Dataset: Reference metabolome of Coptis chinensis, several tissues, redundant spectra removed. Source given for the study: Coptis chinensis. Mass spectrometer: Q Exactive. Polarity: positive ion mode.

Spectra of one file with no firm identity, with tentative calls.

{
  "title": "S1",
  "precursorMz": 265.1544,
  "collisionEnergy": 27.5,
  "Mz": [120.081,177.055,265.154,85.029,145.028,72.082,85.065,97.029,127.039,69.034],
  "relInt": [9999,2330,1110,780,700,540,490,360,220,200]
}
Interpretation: [M+H]+ of C14H20N2O3; a weak lead is Phenylalanylvaline, CC(C)C(NC(=O)C(N)Cc1ccccc1)C(=O)O or something close to it. Likely class: Carboxylic acids and derivatives. Confidence 0.50.
Fragment ions: 265.154: C14H21N2O3+ (precursor); 177.055: C10H9O3+ loss of C4H12N2; 145.028: C9H5O2+ loss of C5H16N2O; 120.081: C8H10N+ loss of C6H11NO3; 85.065: C5H9O+ loss of C9H12N2O2; 85.029: C4H5O2+ loss of C10H16N2O; 72.082: C4H10N+ loss of C10H11NO3
Possible structures for C14H20N2O3 [M+H]+ (probability): Phenylalanylvaline, CC(C)C(NC(=O)C(N)Cc1ccccc1)C(=O)O: 0.50; none of these: 0.50

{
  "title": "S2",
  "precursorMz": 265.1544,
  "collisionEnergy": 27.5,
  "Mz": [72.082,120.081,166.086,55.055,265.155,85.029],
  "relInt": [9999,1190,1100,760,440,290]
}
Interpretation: [M+H]+ of C14H20N2O3; probably Valylphenylalanine, CC(C)C(N)C(=O)NC(Cc1ccccc1)C(=O)O or a near isomer. Likely class: Carboxylic acids and derivatives. Confidence 0.77.
Fragment ions: 265.155: C14H21N2O3+ (precursor); 166.086: C9H12NO2+ loss of C5H9NO; 120.081: C8H10N+ loss of C6H11NO3; 72.082: C4H10N+ loss of C10H11NO3; 55.055: C4H7+
Possible structures for C14H20N2O3 [M+H]+ (probability): Valylphenylalanine, CC(C)C(N)C(=O)NC(Cc1ccccc1)C(=O)O: 0.77; none of these: 0.23

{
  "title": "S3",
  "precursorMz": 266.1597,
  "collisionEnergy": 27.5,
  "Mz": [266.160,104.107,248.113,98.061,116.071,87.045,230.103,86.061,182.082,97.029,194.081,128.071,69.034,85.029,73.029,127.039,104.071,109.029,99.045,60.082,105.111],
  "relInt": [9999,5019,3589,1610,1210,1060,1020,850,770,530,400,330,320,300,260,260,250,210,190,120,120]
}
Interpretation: [M]+ of C11H24NO6; a weak lead is C[N+](C)(C)CCOC1OC(CO)C(O)C(O)C1O or something close to it. Confidence 0.64.
Fragment ions: 266.160: C11H24NO6+ (precursor); 182.082: C9H12NO3+ loss of C2H12O3; 128.071: C6H10NO2+ loss of C5H14O4; 127.039: C6H7O3+ loss of C5H17NO3; 116.071: C5H10NO2+ loss of C6H14O4; 109.029: C6H5O2+ loss of C5H19NO4; 104.107: C5H14NO+ loss of C6H10O5; 104.071: C4H10NO2+ loss of C7H14O4; 98.061: C5H8NO+ loss of C6H16O5; 97.029: C5H5O2+ loss of C6H19NO4; 87.045: C4H7O2+ loss of C7H17NO4; 86.061: C4H8NO+ loss of C7H16O5; 85.029: C4H5O2+ loss of C7H19NO4; 73.029: C3H5O2+ loss of C8H19NO4; 69.034: C4H5O+ loss of C7H19NO5
Possible structures for C11H24NO6 [M]+ (probability): C[N+](C)(C)CCOC1OC(CO)C(O)C(O)C1O: 0.64; C[N+](C)(C)CCOCC1OC(O)C(O)C(O)C1O: 0.04; none of these: 0.32

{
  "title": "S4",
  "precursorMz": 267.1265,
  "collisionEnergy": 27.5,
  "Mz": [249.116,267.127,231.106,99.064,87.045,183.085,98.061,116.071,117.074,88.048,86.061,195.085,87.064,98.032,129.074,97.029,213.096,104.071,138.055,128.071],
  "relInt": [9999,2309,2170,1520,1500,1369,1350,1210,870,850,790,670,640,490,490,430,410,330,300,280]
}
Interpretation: Neutral losses: H2O to 249.116, 2 H2O to 231.106. Low-mass fragments fit 98.061 C5H8NO+, 87.045 C4H7O2+, 86.061 C4H8NO+.

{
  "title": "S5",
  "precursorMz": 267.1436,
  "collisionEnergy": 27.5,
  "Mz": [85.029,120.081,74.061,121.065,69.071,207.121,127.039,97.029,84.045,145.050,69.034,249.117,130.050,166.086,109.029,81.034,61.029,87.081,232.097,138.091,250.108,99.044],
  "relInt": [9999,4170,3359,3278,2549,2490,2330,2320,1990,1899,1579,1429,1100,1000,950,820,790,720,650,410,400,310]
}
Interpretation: Low-mass fragments fit 130.050 C5H8NO3+, 120.081 C8H10N+, 109.029 C6H5O2+, 97.029 C5H5O2+, 87.081 C5H11O+, 85.029 C4H5O2+, 81.034 C5H5O+, 74.061 C3H8NO+. Possible markers: 120.081 (phenylalanine immonium).

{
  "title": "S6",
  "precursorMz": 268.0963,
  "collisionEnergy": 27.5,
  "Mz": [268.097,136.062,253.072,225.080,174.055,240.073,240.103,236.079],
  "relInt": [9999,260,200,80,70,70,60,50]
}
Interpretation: Ranked ion formulas (unconfirmed): C11H15ClN5O+, score 0.23. Low-mass fragments fit 136.062 C5H6N5+. Possible markers: 136.062 (protonated adenine).

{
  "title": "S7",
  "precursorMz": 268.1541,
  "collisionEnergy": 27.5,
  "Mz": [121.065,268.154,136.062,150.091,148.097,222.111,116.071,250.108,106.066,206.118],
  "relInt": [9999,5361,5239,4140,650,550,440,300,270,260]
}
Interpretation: Ion C14H22NO4+, likely [M+H]+ of C14H21NO4; structure open. Confidence 0.87.
Fragment ions: 268.154: C14H22NO4+ (precursor); 150.091: C9H12NO+ loss of C5H10O3; 148.097: C6H14NO3+ loss of C8H8O; 121.065: C8H9O+ loss of C6H13NO3; 116.071: C5H10NO2+ loss of C9H12O2

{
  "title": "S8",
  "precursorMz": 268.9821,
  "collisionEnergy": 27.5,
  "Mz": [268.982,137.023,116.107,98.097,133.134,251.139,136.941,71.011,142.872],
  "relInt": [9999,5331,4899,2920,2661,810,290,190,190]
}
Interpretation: Unassigned.

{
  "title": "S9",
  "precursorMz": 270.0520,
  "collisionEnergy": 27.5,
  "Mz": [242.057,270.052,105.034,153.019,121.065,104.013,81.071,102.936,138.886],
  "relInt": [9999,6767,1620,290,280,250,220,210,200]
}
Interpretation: Ranked ion formulas (unconfirmed): C11H13NO5P+, score 0.46. Neutral losses: CO to 242.057.

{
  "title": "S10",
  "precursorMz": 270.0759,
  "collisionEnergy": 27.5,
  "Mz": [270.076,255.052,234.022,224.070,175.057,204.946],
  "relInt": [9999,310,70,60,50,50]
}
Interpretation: Ion C15H12NO4+, likely [M+H]+ of C15H11NO4; structure open. Confidence 0.72.
Fragment ions: 270.076: C15H12NO4+ (precursor); 255.052: C14H9NO4+•; 224.070: C14H10NO2+ loss of CH2O2

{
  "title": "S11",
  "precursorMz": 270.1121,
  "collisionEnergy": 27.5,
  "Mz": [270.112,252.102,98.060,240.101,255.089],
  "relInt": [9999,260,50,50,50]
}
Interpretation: Ion C16H16NO3+, likely [M+H]+ of C16H15NO3; structure open. Confidence 0.75.
Fragment ions: 270.112: C16H16NO3+ (precursor); 255.089: C15H13NO3+•; 252.102: C16H14NO2+ loss of H2O; 98.060: C5H8NO+ loss of C11H8O2
Possible structures (probability): Lycorine, OC1C=C2CCN3Cc4cc5c(cc4C(C1O)C23)OCO5 as [M+H-H2O]+: 0.14; COC1=C(C)c2ncc(CO)c3ccc(C)c(c23)C1=O as [M+H]+: 0.04; 4-(hydroxymethyl)-3-methoxy-10-methylacridin-9-one, COc1ccc2c(=O)c3ccccc3n(C)c2c1CO as [M+H]+: 0.04; none of these: 0.78

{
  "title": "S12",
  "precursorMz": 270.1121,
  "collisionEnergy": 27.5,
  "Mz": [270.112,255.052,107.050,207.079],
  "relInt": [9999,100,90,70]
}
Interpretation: Tentative composition C16H16NO3+.

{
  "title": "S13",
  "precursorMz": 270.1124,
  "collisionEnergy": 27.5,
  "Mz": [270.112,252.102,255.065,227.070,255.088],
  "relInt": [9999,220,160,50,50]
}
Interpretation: Ion C16H16NO3+, likely [M+H]+ of C16H15NO3; structure open. Confidence 0.77.
Fragment ions: 270.112: C16H16NO3+ (precursor); 255.088: C15H13NO3+•; 252.102: C16H14NO2+ loss of H2O; 227.070: C14H11O3+ loss of C2H5N

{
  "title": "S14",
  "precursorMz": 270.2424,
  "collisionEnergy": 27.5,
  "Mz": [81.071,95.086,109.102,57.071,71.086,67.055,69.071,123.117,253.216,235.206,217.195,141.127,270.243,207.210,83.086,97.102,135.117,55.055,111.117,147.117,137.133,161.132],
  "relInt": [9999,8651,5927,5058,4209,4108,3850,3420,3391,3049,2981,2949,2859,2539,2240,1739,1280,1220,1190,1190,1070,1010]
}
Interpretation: Ion C16H32NO2+, likely [M+NH4]+ of C16H28O2; structure open. Confidence 0.76.
Fragment ions: 270.243: C16H32NO2+ (precursor); 253.216: C16H29O2+ loss of NH3; 235.206: C16H27O+ loss of H2O + NH3; 217.195: C16H25+ loss of 2 H2O + NH3; 207.210: C15H27+ loss of CH5NO2; 147.117: C11H15+ loss of C5H17NO2; 141.127: C9H17O+ loss of C7H15NO; 137.133: C10H17+ loss of C6H15NO2; 135.117: C10H15+ loss of C6H17NO2; 123.117: C9H15+ loss of C7H17NO2; 111.117: C8H15+ loss of C8H17NO2; 109.102: C8H13+ loss of C8H19NO2; 97.102: C7H13+ loss of C9H19NO2; 95.086: C7H11+ loss of C9H21NO2; 83.086: C6H11+ loss of C10H21NO2; 81.071: C6H9+ loss of C10H23NO2; 71.086: C5H11+ loss of C11H21NO2; 69.071: C5H9+; 67.055: C5H7+; 57.071: C4H9+; 55.055: C4H7+

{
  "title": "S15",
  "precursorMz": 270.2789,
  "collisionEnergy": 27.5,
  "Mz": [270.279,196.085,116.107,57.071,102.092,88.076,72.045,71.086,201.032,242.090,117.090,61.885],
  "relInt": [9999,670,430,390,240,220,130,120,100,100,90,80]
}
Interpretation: Ion formula C17H36NO+; adduct and structure open. Confidence 0.96.
Fragment ions: 270.279: C17H36NO+ (precursor); 116.107: C6H14NO+ loss of C11H22; 102.092: C5H12NO+ loss of C12H24; 88.076: C4H10NO+ loss of C13H26; 72.045: C3H6NO+ loss of C14H30; 71.086: C5H11+ loss of C12H25NO; 57.071: C4H9+
Possible structures for C17H35NO [M+H]+ (probability): Heptadecanamide, CCCCCCCCCCCCCCCCC(N)=O: 0.20; N-dodecylpentanamide, CCCCCCCCCCCCNC(=O)CCCC: 0.09; Capsi-amide, CC(=O)NCCCCCCCCCCCCC(C)C: 0.06; none of these: 0.65
